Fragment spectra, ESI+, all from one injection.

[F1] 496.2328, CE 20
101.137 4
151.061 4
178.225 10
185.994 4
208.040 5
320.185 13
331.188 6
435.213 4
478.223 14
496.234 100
Losses from the precursor: H2O to 478.223. By mass alone: 151.061 C5H11O5+.

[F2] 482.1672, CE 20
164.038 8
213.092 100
Ion formula probably C22H28NO11+. Another ion of the same compound would help confirm this.
Assigned peaks: 213.092 = C14H13O2+

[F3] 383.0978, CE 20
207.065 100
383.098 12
Likely formula C17H18O10 ([M+H]+, ion C17H19O10+). This scan alone may not settle the call.
Assigned peaks: 207.065 = C11H11O4+; 383.098 = C17H19O10+ (precursor)

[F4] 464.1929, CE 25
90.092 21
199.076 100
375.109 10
By mass alone: 90.092 C4H12NO+.

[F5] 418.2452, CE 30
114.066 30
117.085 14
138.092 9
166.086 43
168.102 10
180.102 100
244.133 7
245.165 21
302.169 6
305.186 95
Ion formula probably C21H32N5O4+.
Assigned peaks: 114.066 = C4H8N3O+; 138.092 = C8H12NO+; 166.086 = C9H12NO2+; 168.102 = C9H14NO2+; 180.102 = C10H14NO2+; 244.133 = C15H18NO2+; 245.165 = C15H21N2O+; 305.186 = C17H25N2O3+

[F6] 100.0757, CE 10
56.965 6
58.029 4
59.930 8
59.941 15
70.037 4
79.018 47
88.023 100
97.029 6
No annotation.

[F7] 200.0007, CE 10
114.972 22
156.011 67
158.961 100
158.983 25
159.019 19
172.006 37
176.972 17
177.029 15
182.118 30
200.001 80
Likely iron adduct ion: FeC6H10NO3+.

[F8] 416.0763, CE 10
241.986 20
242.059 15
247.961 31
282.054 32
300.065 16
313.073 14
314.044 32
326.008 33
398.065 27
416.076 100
Losses from the precursor: H2O to 398.065. Candidate ion formulas, none certain: C15H18N3O9S+ (score 0.88, explains 87%). If right, neutral C15H17N3O9S, [M+H]+. Under C15H18N3O9S+: assigned ions: 398.065 C15H16N3O8S+, 326.008 C11H8N3O7S+, 314.044 C11H12N3O6S+, 300.065 C11H14N3O5S+, 282.054 C11H12N3O4S+, 242.059 C9H12N3O3S+, 241.986 C7H4N3O5S+.

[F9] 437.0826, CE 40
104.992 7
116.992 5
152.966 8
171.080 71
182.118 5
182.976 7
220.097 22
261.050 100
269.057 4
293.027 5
Losses from the precursor: C6H8O6 to 261.050. By mass alone: 171.080 C12H11O+.

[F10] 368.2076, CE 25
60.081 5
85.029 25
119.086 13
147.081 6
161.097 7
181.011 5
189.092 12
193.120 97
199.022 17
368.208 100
By mass alone: 119.086 C9H11+, 85.029 C4H5O2+, 60.081 C3H10N+. Often a marker: 85.029 (the acylcarnitine marker); isomers are possible.

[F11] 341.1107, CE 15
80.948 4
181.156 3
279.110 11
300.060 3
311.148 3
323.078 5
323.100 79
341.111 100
Losses from the precursor: H2O to 323.100.

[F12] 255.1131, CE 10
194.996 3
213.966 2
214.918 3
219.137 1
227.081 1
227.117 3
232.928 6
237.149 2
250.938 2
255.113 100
Losses from the precursor: CO to 227.117, C2H4 to 227.081, HCl to 219.137.

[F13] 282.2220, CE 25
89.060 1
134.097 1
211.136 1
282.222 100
Likely formula C20H27N ([M+H]+, ion C20H28N+).
Assigned peaks: 134.097 = C9H12N+; 211.136 = C15H17N+•; 282.222 = C20H28N+ (precursor)

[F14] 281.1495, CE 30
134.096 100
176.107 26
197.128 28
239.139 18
Likely formula C14H20N2O4 ([M+H]+, ion C14H21N2O4+).
Assigned peaks: 134.096 = C9H12N+; 176.107 = C11H14NO+; 197.128 = C10H17N2O2+ (C4H4O2 lost); 239.139 = C12H19N2O3+ (C2H2O lost)
Structure candidates for C14H20N2O4 [M+H]+, most likely first: CC(=O)NC(CCCCn1c(C)ccc1C=O)C(=O)O (in silico): 0.14; CC(=O)NC1C=CC(CCC(NC(C)=O)C(=O)O)C=C1: 0.09; CC(=O)NC(CCCCn1cccc1C(C)=O)C(=O)O (in silico): 0.04; not listed: 0.73

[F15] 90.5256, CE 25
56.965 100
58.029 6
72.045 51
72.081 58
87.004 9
Unknown.

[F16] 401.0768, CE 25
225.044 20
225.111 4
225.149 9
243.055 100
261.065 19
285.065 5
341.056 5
Losses from the precursor: C6H8O6 to 225.044. Candidate ion formulas, none certain: C14H17N4O8S+ (score 0.40, explains 65%).

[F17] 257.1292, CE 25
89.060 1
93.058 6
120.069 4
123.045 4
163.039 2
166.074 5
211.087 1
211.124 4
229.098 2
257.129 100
Losses from the precursor: C2H4 to 229.098, CH2O2 to 211.124, C2H6O to 211.087. Candidate ion formulas, none certain: C15H17N2O2+ (score 0.70, explains 62%). If right, neutral C15H16N2O2, [M+H]+. Under C15H17N2O2+: peaks explained: 229.098 C13H13N2O2+, 211.124 C14H15N2+, 211.087 C13H11N2O+, 123.045 C7H7O2+.

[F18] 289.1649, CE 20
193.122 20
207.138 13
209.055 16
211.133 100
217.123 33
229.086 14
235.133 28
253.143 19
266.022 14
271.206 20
Ion formula probably C14H25O6+.
Assigned peaks: 193.122 = C12H17O2+ (C2H8O4 lost); 207.138 = C13H19O2+ (CH6O4 lost); 211.133 = C12H19O3+ (C2H6O3 lost); 217.123 = C14H17O2+ (H8O4 lost); 235.133 = C14H19O3+ (3 H2O lost); 253.143 = C14H21O4+ (2 H2O lost)

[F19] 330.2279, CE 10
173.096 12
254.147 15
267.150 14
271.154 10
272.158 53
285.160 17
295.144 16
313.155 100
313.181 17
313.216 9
Ion formula probably C17H32NO5+. Much of the strong signal is not assigned to this ion.

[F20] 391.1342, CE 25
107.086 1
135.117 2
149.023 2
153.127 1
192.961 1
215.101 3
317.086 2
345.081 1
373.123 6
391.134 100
Losses from the precursor: H2O to 373.123, C6H8O6 to 215.101. By mass alone: 153.127 C10H17O+, 135.117 C10H15+, 107.086 C8H11+.

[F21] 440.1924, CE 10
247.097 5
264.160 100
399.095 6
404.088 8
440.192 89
Ion formula probably C21H30NO9+. This scan alone may not settle the call.
Assigned peaks: 247.097 = C14H15O4+; 264.160 = C15H22NO3+; 440.192 = C21H30NO9+ (precursor)

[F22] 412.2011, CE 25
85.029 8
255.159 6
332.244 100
Losses from the precursor: SO3 to 332.244. By mass alone: 85.029 C4H5O2+.

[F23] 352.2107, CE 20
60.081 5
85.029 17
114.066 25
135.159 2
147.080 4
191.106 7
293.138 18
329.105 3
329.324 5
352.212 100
Ion formula probably C17H31NNaO5+. Another ion of the same compound would help confirm this.

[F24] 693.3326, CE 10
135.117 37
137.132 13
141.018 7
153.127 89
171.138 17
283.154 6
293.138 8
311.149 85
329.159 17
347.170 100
Ion formula probably C32H53O16+.
Assigned peaks: 135.117 = C10H15+; 137.132 = C10H17+; 141.018 = C6H5O4+; 153.127 = C10H17O+; 171.138 = C10H19O2+; 283.154 = C15H23O5+; 293.138 = C16H21O5+; 311.149 = C16H23O6+; 329.159 = C16H25O7+; 347.170 = C16H27O8+

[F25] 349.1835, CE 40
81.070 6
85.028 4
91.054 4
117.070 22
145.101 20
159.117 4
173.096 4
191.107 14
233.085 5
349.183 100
By mass alone: 159.117 C12H15+, 145.101 C11H13+, 117.070 C9H9+, 91.054 C7H7+, 85.028 C4H5O2+, 81.070 C6H9+. Often a marker: 91.054 (benzyl or tropylium); isomers are possible. Candidate ion formulas, none certain: C14H30NaO8+ (score 0.24, explains 87%).

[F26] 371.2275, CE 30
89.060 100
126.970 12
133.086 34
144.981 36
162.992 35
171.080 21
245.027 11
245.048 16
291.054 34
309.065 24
[M+H]+ of C16H34O9; probably Octaethylene glycol, OCCOCCOCCOCCOCCOCCOCCOCCO or a near isomer. Much of the strong signal is not assigned to this ion.

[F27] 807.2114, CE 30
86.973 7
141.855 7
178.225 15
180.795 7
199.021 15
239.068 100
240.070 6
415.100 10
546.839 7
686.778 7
Ion formula probably C38H40NaO18+.
Assigned peaks: 199.021 = C6H8NaO6+; 239.068 = C13H12NaO3+; 415.100 = C19H20NaO9+

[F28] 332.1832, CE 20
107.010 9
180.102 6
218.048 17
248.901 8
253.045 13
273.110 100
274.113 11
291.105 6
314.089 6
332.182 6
Tentatively the lipid CAR 10:3 (C17H27NO4, [M+Na]+).
Assigned peaks: 107.010 = C4H4NaO2+; 180.102 = C10H14NO2+; 273.110 = C14H18NaO4+ (C3H9N lost); 332.182 = C17H27NNaO4+ (precursor)

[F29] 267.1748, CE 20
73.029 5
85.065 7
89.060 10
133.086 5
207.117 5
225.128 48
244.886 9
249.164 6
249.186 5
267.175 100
Ion formula probably C19H23O+.
Assigned peaks: 85.065 = C5H9O+; 207.117 = C16H15+ (C3H8O lost); 225.128 = C16H17O+ (C3H6 lost); 249.164 = C19H21+ (H2O lost); 267.175 = C19H23O+ (precursor)

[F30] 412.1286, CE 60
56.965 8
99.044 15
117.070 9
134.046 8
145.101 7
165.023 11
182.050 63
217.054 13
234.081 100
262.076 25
Likely formula C16H21N5O6S ([M+H]+, ion C16H22N5O6S+).
Assigned peaks: 99.044 = C5H7O2+; 117.070 = C9H9+; 145.101 = C11H13+; 182.050 = C6H8N5S+; 234.081 = C10H12N5S+
Structure candidates for C16H21N5O6S [M+H]+, most likely first: CSc1nc(NCC=C(C)C(=O)O)c2ncn(C3OC(CO)C(O)C3O)c2n1 (in silico): 0.17; not listed: 0.83

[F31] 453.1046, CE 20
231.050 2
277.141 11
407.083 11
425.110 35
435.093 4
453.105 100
Losses from the precursor: H2O to 435.093, CO to 425.110.

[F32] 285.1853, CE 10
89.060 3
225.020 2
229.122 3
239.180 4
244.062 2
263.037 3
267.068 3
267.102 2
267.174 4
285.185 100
Likely formula C19H24O2 ([M+H]+, ion C19H25O2+).

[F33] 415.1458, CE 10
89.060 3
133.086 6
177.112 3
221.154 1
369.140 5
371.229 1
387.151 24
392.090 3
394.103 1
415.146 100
Losses from the precursor: CO to 387.151, CH2O2 to 369.140. By mass alone: 133.086 C6H13O3+, 89.060 C4H9O2+. Often a marker: 133.086 (polyethylene glycol unit); isomers are possible.

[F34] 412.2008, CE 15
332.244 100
Losses from the precursor: SO3 to 332.244. Candidate ion formulas, none certain: C17H34NO8S+ (score 0.12, explains 72%).

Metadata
Species named by the depositors: Homo sapiens
Dataset: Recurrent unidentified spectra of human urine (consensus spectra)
